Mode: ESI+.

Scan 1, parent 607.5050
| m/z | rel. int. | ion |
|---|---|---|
| 279.2674 | 999 | C19H35O+ |
| 95.0853 | 424 | C7H11+ |
| 121.1009 | 275 | C9H13+ |
| 607.5046 | 256 | C41H67O3+ (precursor) |
| 97.0646 | 234 | C6H9O+ |
| 93.0697 | 231 | C7H9+ |
| 109.1009 | 217 | C8H13+ |
| 135.1166 | 176 | C10H15+ |
| 107.0852 | 156 | C8H11+ |
| 91.0541 | 151 | C7H7+ |
| 97.1009 | 144 | C7H13+ |
| 119.0853 | 119 | C9H11+ |
| 131.0852 | 114 | C10H11+ |
| 105.0697 | 92 | C8H9+ |
| 123.1162 | 83 | C9H15+ |
| 149.1325 | 74 | C11H17+ |
| 145.1008 | 66 | C11H13+ |
| 117.0698 | 53 | C9H9+ |
Interpretation: Best ion formula, uncertain: C41H67O3+. It comes off at 54.1 min.

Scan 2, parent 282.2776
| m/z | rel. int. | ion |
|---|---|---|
| 282.2788 | 999 | C18H36NO+ (precursor) |
| 247.2417 | 355 | C18H31+ (H2O + NH3 lost) |
| 265.2522 | 312 | C18H33O+ (NH3 lost) |
| 97.1011 | 163 | C7H13+ |
| 135.1167 | 140 | C10H15+ |
| 114.0912 | 115 | C6H12NO+ |
| 149.1323 | 112 | C11H17+ |
| 95.0855 | 110 | C7H11+ |
| 111.1168 | 109 | C8H15+ |
| 128.1068 | 94 | C7H14NO+ |
| 109.1011 | 91 | C8H13+ |
| 163.1479 | 80 |  |
| 121.1011 | 77 | C9H13+ |
| 100.0756 | 76 | C5H10NO+ |
| 142.1224 | 72 | C8H16NO+ |
| 111.0804 | 60 | C7H11O+ |
| 125.0959 | 55 | C8H13O+ |
| 97.0648 | 51 | C6H9O+ |
Interpretation: Tentatively the lipid FA 18:1 amide (C18H35NO, [M+H]+). It comes off at 55.1 min.

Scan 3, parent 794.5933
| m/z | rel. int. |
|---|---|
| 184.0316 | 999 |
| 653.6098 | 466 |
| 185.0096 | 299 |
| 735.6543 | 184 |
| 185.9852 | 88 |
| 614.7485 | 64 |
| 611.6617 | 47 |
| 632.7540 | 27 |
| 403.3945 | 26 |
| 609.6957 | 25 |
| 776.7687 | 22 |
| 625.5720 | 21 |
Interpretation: Tentatively the lipid PC 38:4 (C46H84NO8P, [M+H-H2O]+). What was isolated is the M+2 isotope of that ion. It comes off at 53.3 min.

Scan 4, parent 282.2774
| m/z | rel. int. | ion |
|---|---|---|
| 282.2787 | 999 | C18H36NO+ (precursor) |
| 247.2416 | 360 | C18H31+ (H2O + NH3 lost) |
| 265.2521 | 308 | C18H33O+ (NH3 lost) |
| 97.1011 | 160 | C7H13+ |
| 135.1166 | 128 | C10H15+ |
| 114.0912 | 123 | C6H12NO+ |
| 149.1323 | 114 | C11H17+ |
| 111.1167 | 114 | C8H15+ |
| 95.0855 | 104 | C7H11+ |
| 128.1067 | 93 | C7H14NO+ |
| 109.1011 | 85 | C8H13+ |
| 121.1010 | 85 | C9H13+ |
| 163.1478 | 77 |  |
| 100.0756 | 71 | C5H10NO+ |
| 142.1223 | 63 | C8H16NO+ |
| 111.0804 | 61 | C7H11O+ |
| 125.0959 | 57 | C8H13O+ |
| 123.1167 | 54 | C9H15+ |
Interpretation: Tentatively the lipid FA 18:1 amide (C18H35NO, [M+H]+). It comes off at 54.0 min.

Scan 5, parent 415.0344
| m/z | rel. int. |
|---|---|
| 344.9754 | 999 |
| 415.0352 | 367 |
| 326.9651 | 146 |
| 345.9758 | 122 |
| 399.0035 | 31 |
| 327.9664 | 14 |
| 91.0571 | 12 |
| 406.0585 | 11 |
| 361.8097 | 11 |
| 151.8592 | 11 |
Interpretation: Reads as inorganic or metal-containing ion. It comes off at 55.2 min.

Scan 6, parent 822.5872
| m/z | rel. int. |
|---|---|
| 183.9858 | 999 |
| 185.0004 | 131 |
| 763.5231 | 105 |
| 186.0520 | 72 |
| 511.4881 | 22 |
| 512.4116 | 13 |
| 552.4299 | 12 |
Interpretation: Best ion formula, uncertain: C47H83NO8P+. What was isolated is the M+2 isotope of that ion. It comes off at 52.9 min.

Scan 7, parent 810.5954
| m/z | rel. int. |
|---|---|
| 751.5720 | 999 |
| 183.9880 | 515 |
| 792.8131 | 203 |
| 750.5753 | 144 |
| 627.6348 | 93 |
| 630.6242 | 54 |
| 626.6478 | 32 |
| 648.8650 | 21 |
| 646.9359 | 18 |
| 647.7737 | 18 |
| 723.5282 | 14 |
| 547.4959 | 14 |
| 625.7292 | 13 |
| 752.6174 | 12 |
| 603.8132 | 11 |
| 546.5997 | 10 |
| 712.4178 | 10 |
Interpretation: Best ion formula, uncertain: C46H85NO8P+. Some main peaks are unassigned, so the spectrum may be mixed. It comes off at 54.9 min.

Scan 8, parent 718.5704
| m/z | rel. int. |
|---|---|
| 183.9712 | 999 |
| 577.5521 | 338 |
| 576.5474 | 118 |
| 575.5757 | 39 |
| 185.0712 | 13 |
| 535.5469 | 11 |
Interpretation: Best ion formula, uncertain: C40H81NO7P+. A better scan would help confirm this. Some main peaks are unassigned, so the spectrum may be mixed. It comes off at 53.2 min.

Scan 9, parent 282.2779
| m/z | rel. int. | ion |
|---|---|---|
| 282.2786 | 999 | C18H36NO+ (precursor) |
| 247.2415 | 348 | C18H31+ (H2O + NH3 lost) |
| 265.2520 | 321 | C18H33O+ (NH3 lost) |
| 97.1010 | 160 | C7H13+ |
| 135.1166 | 133 | C10H15+ |
| 149.1322 | 123 | C11H17+ |
| 114.0911 | 118 | C6H12NO+ |
| 95.0854 | 105 | C7H11+ |
| 111.1167 | 103 | C8H15+ |
| 128.1067 | 96 | C7H14NO+ |
| 109.1010 | 85 | C8H13+ |
| 121.1010 | 82 | C9H13+ |
| 163.1478 | 80 |  |
| 100.0755 | 75 | C5H10NO+ |
| 142.1222 | 62 | C8H16NO+ |
| 177.1634 | 57 |  |
| 125.0958 | 55 | C8H13O+ |
| 156.1380 | 53 | C9H18NO+ |
Interpretation: Tentatively the lipid FA 18:1 amide (C18H35NO, [M+H]+). It comes off at 53.0 min.

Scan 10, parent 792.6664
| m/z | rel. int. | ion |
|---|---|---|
| 264.2682 | 999 | C18H34N+ |
| 252.2682 | 120 | C17H34N+ |
| 282.2788 | 119 | C18H36NO+ |
| 184.0731 | 51 |  |
| 614.6229 | 36 |  |
| 630.6176 | 25 |  |
| 612.6070 | 23 |  |
| 266.2841 | 14 |  |
| 600.6070 | 13 |  |
| 104.1069 | 12 |  |
Interpretation: Tentatively the lipid HexCer 42:2;O2 (C48H91NO8, [M+H-H2O]+). It comes off at 55.0 min.

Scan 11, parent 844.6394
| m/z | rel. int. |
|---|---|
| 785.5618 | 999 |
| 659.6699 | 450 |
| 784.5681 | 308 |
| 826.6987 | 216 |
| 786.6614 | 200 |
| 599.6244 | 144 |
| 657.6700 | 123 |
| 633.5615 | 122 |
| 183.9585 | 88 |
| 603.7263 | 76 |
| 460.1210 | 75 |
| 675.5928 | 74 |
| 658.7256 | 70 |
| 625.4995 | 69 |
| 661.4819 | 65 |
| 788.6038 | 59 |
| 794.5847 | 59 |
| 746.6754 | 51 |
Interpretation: Best ion formula, uncertain: C47H91NO9P+. A better scan would help confirm this. It comes off at 53.0 min.

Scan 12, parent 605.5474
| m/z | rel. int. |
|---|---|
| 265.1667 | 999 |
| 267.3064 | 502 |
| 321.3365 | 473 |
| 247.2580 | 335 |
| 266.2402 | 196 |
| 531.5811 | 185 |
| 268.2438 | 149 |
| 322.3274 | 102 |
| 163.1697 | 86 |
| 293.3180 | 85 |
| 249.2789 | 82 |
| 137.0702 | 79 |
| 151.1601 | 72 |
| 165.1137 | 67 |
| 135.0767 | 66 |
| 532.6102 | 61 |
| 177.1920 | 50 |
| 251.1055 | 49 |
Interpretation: The ion is C39H73O4+. A better scan would help confirm this. It comes off at 53.2 min.

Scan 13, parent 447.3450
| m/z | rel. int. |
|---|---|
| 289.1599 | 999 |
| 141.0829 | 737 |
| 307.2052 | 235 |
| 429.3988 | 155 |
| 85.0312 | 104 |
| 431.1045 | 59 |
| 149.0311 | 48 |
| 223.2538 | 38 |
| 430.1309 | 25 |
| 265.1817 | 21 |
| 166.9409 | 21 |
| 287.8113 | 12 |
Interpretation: Best ion formula, uncertain: C28H47O4+. A better scan would help confirm this. Some main peaks are unassigned, so the spectrum may be mixed. It comes off at 53.6 min.

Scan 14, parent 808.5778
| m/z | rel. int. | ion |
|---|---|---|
| 146.9816 | 999 | C2H5NaO4P+ |
| 625.5161 | 684 |  |
| 603.5342 | 400 | C39H71O4+ |
| 184.0730 | 399 |  |
| 749.5076 | 128 | C41H75NaO8P+ (C3H9N lost) |
| 467.2527 | 68 | C23H41NaO6P+ |
| 265.2520 | 50 | C18H33O+ |
| 808.5797 | 41 | C44H84NNaO8P+ (precursor) |
| 95.0854 | 22 |  |
| 504.3432 | 22 |  |
| 135.1167 | 17 |  |
| 121.1011 | 15 |  |
| 109.1011 | 14 |  |
| 124.9997 | 13 |  |
| 185.0766 | 12 |  |
| 97.1011 | 12 |  |
| 264.2684 | 11 |  |
| 247.2415 | 11 |  |
Interpretation: Tentatively the lipid PC 36:2 (C44H84NO8P, [M+Na]+). A better scan would help confirm this. It comes off at 54.9 min.

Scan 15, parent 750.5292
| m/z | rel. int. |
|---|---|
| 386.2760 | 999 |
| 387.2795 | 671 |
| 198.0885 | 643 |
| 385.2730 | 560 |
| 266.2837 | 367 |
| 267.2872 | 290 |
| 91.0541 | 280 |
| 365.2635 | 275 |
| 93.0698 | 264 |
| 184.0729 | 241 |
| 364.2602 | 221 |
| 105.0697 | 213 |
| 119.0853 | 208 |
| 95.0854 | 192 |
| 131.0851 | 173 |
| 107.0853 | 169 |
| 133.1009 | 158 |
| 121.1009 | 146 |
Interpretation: Small ions: 133.1009 C10H13+, 131.0851 C10H11+, 121.1009 C9H13+, 119.0853 C9H11+, 107.0853 C8H11+, 105.0697 C8H9+, 95.0854 C7H11+, 93.0698 C7H9+, 91.0541 C7H7+. Commonly read as 91.0541 (benzyl or tropylium), though other structures fit. No confident formula. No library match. It comes off at 54.0 min.

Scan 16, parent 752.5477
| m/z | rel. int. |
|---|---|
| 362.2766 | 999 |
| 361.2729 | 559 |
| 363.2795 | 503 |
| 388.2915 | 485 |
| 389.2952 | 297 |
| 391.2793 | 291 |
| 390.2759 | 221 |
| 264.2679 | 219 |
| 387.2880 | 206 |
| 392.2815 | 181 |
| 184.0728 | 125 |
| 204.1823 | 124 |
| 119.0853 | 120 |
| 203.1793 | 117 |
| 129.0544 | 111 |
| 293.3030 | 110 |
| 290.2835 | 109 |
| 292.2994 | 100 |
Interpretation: The ion is C43H77NO7P+. Likely class: Glycerophospholipids. What was isolated is the M+2 isotope of that ion. It comes off at 55.0 min.

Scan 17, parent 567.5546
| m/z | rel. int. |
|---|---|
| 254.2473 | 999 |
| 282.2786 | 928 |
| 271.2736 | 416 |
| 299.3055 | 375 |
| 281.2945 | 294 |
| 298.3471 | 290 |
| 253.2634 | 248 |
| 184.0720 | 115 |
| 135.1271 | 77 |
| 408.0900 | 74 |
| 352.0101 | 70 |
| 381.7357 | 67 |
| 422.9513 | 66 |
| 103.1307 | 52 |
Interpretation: Candidate ion formulas, none certain: C34H71N4O2+ 0.40. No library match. It comes off at 53.7 min.

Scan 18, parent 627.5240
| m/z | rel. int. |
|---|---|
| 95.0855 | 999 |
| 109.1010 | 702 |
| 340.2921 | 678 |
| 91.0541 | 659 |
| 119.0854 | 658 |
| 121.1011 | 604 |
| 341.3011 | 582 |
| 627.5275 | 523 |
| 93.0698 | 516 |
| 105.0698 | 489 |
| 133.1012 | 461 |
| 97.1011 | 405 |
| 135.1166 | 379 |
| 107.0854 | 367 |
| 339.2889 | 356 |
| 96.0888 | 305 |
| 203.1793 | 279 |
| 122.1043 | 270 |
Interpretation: Small ions: 135.1166 C10H15+, 133.1012 C10H13+, 121.1011 C9H13+, 119.0854 C9H11+, 109.1010 C8H13+, 107.0854 C8H11+, 105.0698 C8H9+, 97.1011 C7H13+, 95.0855 C7H11+, 93.0698 C7H9+, 91.0541 C7H7+. Commonly read as 91.0541 (benzyl or tropylium), though other structures fit. No confident formula. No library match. It comes off at 53.5 min.

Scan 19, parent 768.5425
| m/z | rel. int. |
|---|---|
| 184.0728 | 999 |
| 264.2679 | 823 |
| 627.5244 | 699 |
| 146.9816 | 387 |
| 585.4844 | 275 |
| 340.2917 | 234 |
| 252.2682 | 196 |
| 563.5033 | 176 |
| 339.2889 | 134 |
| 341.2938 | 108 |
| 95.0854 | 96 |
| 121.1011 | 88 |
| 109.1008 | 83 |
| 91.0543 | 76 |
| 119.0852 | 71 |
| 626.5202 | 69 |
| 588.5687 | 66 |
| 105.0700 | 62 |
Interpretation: Neutral losses: C2H8NO4P to 627.5244. Small ions: 121.1011 C9H13+, 119.0852 C9H11+, 109.1008 C8H13+, 105.0700 C8H9+, 95.0854 C7H11+, 91.0543 C7H7+. No confident formula. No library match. It comes off at 53.2 min.

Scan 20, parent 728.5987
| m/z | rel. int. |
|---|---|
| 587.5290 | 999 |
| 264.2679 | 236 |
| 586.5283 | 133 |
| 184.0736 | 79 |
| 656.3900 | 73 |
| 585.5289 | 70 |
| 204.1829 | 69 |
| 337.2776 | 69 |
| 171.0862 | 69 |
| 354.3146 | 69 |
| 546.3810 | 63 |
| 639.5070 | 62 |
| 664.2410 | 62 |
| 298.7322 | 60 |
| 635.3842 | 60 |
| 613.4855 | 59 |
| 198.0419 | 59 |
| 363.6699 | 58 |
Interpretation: Best ion formula, uncertain: C42H82NO8+. It comes off at 55.3 min.

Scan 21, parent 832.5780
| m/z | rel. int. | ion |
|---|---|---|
| 773.5664 | 999 | C44H81NNaO6P+• |
| 649.5942 | 136 |  |
| 774.7048 | 15 |  |
Interpretation: Best ion formula, uncertain: C46H84NNaO8P+. Likely class: Glycerophospholipids. A better scan would help confirm this. It comes off at 55.2 min.

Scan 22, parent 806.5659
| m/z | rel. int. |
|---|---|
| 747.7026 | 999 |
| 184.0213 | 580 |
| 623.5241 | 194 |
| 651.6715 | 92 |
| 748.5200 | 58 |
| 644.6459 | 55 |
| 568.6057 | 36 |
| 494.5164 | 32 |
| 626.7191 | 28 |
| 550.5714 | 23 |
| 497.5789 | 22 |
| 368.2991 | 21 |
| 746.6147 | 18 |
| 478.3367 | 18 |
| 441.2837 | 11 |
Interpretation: Best ion formula, uncertain: C46H81NO8P+. Some main peaks are unassigned, so the spectrum may be mixed. It comes off at 52.9 min.

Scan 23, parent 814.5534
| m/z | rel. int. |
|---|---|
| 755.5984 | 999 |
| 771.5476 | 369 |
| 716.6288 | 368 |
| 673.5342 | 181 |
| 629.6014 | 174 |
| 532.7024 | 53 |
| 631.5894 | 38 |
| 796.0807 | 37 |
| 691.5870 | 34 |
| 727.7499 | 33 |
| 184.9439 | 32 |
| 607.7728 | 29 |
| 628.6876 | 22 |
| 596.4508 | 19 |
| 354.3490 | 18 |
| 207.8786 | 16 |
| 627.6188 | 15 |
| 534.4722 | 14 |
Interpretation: Best ion formula, uncertain: C42H82NNaO10P+. Some main peaks are unassigned, so the spectrum may be mixed. It comes off at 53.2 min.

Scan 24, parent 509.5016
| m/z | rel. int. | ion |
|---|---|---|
| 282.2786 | 999 | C18H36NO+ |
| 254.2473 | 963 | C16H32NO+ |
| 299.3050 | 499 | C18H39N2O+ |
| 271.2739 | 487 | C16H35N2O+ |
| 281.2946 | 294 | C18H37N2+ |
| 253.2634 | 282 | C16H33N2+ |
| 509.5028 | 42 | C32H65N2O2+ (precursor) |
| 491.4926 | 13 |  |
Interpretation: [M+H]+ of C32H64N2O2; probably N-[2-(tetradecanoylamino)ethyl]hexadecanamide, CCCCCCCCCCCCCCCC(=O)NCCNC(=O)CCCCCCCCCCCCC or a near isomer. Likely class: Fatty Acyls. It comes off at 53.6 min.
Chance of each structure for C32H64N2O2 [M+H]+: N-[2-(tetradecanoylamino)ethyl]hexadecanamide, CCCCCCCCCCCCCCCC(=O)NCCNC(=O)CCCCCCCCCCCCC 0.79 | something else 0.21

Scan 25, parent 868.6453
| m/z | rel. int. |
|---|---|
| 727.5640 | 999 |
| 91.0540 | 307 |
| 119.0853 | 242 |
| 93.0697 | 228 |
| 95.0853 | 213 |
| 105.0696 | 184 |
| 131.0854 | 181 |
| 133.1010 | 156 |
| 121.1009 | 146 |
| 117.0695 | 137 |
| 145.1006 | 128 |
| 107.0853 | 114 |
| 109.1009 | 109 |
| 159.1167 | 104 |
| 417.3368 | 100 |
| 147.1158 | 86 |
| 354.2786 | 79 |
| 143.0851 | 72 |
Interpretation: Small ions: 159.1167 C12H15+, 145.1006 C11H13+, 143.0851 C11H11+, 133.1010 C10H13+, 131.0854 C10H11+, 121.1009 C9H13+, 119.0853 C9H11+, 117.0695 C9H9+, 109.1009 C8H13+, 107.0853 C8H11+, 105.0696 C8H9+, 95.0853 C7H11+, 93.0697 C7H9+, 91.0540 C7H7+. Commonly read as 91.0540 (benzyl or tropylium), though other structures fit. No confident formula. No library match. It comes off at 55.1 min.

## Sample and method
Organism or sample type: Mus musculus
Acquired on: LTQ Orbitrap Velos
Study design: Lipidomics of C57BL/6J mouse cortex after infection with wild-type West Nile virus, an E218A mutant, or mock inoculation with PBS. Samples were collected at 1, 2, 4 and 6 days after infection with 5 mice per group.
Strain: C57BL/6J
Material: brain cortex
Treatment: West Nile virus E218A mutant
Extract: MPLEx chloroform/methanol, lipid phase
Time: 4 days
Method: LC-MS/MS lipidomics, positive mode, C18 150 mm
Dataset: Mouse cortex lipidome response to West Nile Virus
Accession: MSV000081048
